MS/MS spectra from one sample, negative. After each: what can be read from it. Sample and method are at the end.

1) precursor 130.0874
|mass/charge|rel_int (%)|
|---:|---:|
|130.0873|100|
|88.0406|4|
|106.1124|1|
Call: Composition C6H12NO2-; not identified further. This scan alone may not settle the call. Observed at 218 s. Collision energy 40.
Assigned peaks: 130.0873 = C6H12NO2- (precursor) | 88.0406 = C3H6NO2- (C3H6 lost)

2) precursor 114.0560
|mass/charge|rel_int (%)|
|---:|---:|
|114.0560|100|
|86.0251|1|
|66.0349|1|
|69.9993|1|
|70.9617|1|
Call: C5H8NO2-; most likely C5H9NO2 as [M-H]-. No structure assigned. Observed at 220 s. Collision energy 40.
Assigned peaks: 114.0560 = C5H8NO2- (precursor) | 86.0251 = C3H4NO2- (C2H4 lost) | 66.0349 = C4H4N- (CH4O2 lost)

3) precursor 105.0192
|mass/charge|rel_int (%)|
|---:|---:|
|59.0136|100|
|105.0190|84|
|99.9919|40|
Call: Composition C3H5O4-; not identified further. This scan alone may not settle the call. Observed at 222 s. Collision energy 40.
Assigned peaks: 105.0190 = C3H5O4- (precursor) | 59.0136 = C2H3O2- (CH2O2 lost)

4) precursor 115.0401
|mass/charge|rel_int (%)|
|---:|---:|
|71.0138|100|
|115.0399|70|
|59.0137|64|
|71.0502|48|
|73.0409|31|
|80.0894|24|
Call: Mass differences fit CO2 to 71.0502. Fragments with one fitting formula: 73.0409 C2H5N2O-, 71.0502 C4H7O-, 71.0138 C3H3O2-, 59.0137 C2H3O2-. No formula scored well. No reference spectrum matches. The spectrum may be mixed. Observed at 228 s. Collision energy 40.

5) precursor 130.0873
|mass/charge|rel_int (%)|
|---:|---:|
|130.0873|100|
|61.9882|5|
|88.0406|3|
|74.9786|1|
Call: Composition C6H12NO2-; not identified further. Observed at 241 s. Collision energy 40.

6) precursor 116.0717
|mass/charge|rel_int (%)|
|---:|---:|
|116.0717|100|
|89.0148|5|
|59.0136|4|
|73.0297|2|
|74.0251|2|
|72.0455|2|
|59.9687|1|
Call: Composition C5H10NO2-; not identified further. Class: Carboxylic acids and derivatives. Observed at 241 s. Collision energy 40.
Assigned peaks: 116.0717 = C5H10NO2- (precursor) | 74.0251 = C2H4NO2- (C3H6 lost) | 73.0297 = C3H5O2- (C2H5N lost) | 72.0455 = C3H6NO- (C2H4O lost) | 59.0136 = C2H3O2- (C3H7N lost)

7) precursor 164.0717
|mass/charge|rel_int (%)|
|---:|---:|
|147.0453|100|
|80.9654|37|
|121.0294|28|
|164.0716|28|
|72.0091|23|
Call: [M-H]- of C9H11NO2; probably Phenylalanine, NC(Cc1ccccc1)C(=O)O or a near isomer. Observed at 251 s. Collision energy 40.
Assigned peaks: 164.0716 = C9H10NO2- (precursor) | 147.0453 = C9H7O2- (NH3 lost) | 121.0294 = C7H5O2- (C2H5N lost) | 72.0091 = C2H2NO2- (C7H8 lost)
Possible structures for C9H11NO2 [M-H]- (probability): 0.46 Phenylalanine, NC(Cc1ccccc1)C(=O)O | 0.54 something else

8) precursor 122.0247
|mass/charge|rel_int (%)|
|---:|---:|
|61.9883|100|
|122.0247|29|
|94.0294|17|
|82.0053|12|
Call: Composition C6H4NO2-; not identified further. This scan alone may not settle the call. The spectrum may be mixed. Observed at 251 s. Collision energy 40.

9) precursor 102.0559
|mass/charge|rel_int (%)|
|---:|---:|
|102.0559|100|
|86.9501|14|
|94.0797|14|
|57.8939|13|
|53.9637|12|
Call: Best ion formula, uncertain: C4H8NO2-. The spectrum may be mixed. Observed at 257 s. Collision energy 40.

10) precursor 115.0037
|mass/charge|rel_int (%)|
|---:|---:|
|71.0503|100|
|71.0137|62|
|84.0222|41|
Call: Composition C4H3O4-; not identified further. The spectrum may be mixed. Observed at 259 s. Collision energy 40.

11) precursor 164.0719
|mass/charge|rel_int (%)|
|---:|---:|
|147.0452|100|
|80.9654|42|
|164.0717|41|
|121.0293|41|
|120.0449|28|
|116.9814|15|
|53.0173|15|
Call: [M-H]- of C9H11NO2; probably Phenylalanine, NC(Cc1ccccc1)C(=O)O or a near isomer. Observed at 262 s. Collision energy 40.
Assigned peaks: 164.0717 = C9H10NO2- (precursor) | 147.0452 = C9H7O2- (NH3 lost) | 121.0293 = C7H5O2- (C2H5N lost) | 120.0449 = C7H6NO- (C2H4O lost)
Possible structures for C9H11NO2 [M-H]- (probability): 0.44 Phenylalanine, NC(Cc1ccccc1)C(=O)O | 0.56 something else

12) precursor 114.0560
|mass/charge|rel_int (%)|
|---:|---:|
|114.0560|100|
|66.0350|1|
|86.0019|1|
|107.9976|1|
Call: C5H8NO2-; most likely C5H9NO2 as [M-H]-. No structure assigned. Observed at 266 s. Collision energy 40.

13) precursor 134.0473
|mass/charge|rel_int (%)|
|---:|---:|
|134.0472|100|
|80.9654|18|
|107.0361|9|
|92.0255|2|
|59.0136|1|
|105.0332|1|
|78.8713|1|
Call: Composition C5H4N5-; not identified further. Observed at 266 s. Collision energy 40.

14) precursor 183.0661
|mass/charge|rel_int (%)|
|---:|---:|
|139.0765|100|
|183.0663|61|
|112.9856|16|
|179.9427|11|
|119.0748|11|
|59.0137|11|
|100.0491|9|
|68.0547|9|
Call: C9H11O4-; most likely C9H12O4 as [M-H]-. No structure assigned. This scan alone may not settle the call. Observed at 269 s. Collision energy 40.
Assigned peaks: 183.0663 = C9H11O4- (precursor) | 139.0765 = C8H11O2- (CO2 lost) | 59.0137 = C2H3O2-

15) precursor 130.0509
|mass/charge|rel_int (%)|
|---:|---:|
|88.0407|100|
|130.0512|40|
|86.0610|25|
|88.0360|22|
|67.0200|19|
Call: C5H8NO3-; most likely C5H9NO3 as [M-H]-. No structure assigned. The spectrum may be mixed. Observed at 271 s. Collision energy 40.
Assigned peaks: 130.0512 = C5H8NO3- (precursor) | 88.0407 = C3H6NO2- (C2H2O lost) | 86.0610 = C4H8NO- (CO2 lost)
Possible structures for C5H9NO3 [M-H]- (probability): 0.34 N-Acetyl-beta-alanine, CC(=O)NCCC(=O)O | 0.07 2-[acetyl(methyl)amino]acetic acid, CC(=O)N(C)CC(=O)O | 0.05 4-amino-3-oxopentanoic acid, CC(N)C(=O)CC(=O)O | 0.54 something else

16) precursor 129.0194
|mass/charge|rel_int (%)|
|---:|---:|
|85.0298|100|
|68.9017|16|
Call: C5H5O4-; most likely C5H6O4 as [M-H]-. No structure assigned. This scan alone may not settle the call. The spectrum may be mixed. Observed at 282 s. Collision energy 40.
Assigned peaks: 85.0298 = C4H5O2- (CO2 lost)
Possible structures for C5H6O4 [M-H]- (probability): 0.10 Itaconic acid, C=C(CC(=O)O)C(=O)O | 0.03 2-(4-oxooxetan-2-yl)acetic acid, O=C(O)CC1CC(=O)O1 | 0.87 something else

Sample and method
Organism: Homo sapiens
Mass spectrometer: Thermo Q Exactive Plus Orbitrap
This injection: clinical group: glioblastoma; material: tumor-infiltrating myeloid cells; chromatography: HILIC; Water''s Xbridge amide (100 x 3mm, 3.5 um); treatment: Tumor
Data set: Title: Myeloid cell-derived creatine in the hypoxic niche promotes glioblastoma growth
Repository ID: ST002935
